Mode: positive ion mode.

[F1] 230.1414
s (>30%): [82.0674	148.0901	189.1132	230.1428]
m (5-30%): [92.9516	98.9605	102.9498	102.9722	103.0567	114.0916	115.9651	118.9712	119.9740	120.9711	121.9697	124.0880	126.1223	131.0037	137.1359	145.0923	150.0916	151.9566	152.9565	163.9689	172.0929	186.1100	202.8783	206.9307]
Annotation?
Tentative composition C12H16N5+. This spectrum alone may not be enough to confirm it. Some main peaks are unassigned, so the spectrum may be mixed. RT = 9.3 min

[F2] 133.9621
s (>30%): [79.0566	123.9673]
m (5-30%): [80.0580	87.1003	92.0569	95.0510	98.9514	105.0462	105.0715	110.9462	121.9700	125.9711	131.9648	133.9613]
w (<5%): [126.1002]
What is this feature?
Reads as inorganic or metal-containing ion. A better scan would help confirm this. Confidence 0.74. RT = 8.9 min

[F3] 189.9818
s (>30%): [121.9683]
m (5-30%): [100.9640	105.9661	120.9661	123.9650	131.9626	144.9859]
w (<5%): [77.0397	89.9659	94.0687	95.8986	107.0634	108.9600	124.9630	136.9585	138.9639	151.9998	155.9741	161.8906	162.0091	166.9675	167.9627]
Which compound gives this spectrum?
Reads as inorganic or metal-containing ion. Confidence 0.80. RT = 9.5 min

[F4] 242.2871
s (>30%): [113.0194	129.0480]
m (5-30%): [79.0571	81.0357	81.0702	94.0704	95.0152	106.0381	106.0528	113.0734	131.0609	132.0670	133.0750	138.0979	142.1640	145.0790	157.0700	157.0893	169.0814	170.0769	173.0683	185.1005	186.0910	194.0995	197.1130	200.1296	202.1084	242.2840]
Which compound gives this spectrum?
No confident match or formula. RT = 8.7 min

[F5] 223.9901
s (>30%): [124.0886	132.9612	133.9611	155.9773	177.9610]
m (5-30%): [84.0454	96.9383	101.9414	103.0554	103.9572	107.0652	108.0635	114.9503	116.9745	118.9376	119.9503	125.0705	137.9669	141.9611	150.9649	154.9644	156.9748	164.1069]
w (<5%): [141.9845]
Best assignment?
Unknown. RT = 9.3 min

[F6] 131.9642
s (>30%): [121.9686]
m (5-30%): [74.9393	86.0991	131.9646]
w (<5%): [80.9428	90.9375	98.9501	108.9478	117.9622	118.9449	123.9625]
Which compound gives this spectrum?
Reads as inorganic or metal-containing ion. A better scan would help confirm this. Confidence 0.66. RT = 8.9 min

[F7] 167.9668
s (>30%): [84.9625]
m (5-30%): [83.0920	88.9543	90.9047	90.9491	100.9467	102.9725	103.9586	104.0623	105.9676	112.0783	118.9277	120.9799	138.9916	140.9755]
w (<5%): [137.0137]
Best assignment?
Reads as inorganic or metal-containing ion. Confidence 0.80. RT = 10.2 min

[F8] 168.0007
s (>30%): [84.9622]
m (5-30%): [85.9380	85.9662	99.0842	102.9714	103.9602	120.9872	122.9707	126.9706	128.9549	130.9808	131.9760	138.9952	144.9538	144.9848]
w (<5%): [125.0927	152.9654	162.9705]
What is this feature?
Reads as inorganic or metal-containing ion. Confidence 0.80. RT = 9.5 min

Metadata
Mass spectrometer: maXis
Sample: run type: pooled QC
Title: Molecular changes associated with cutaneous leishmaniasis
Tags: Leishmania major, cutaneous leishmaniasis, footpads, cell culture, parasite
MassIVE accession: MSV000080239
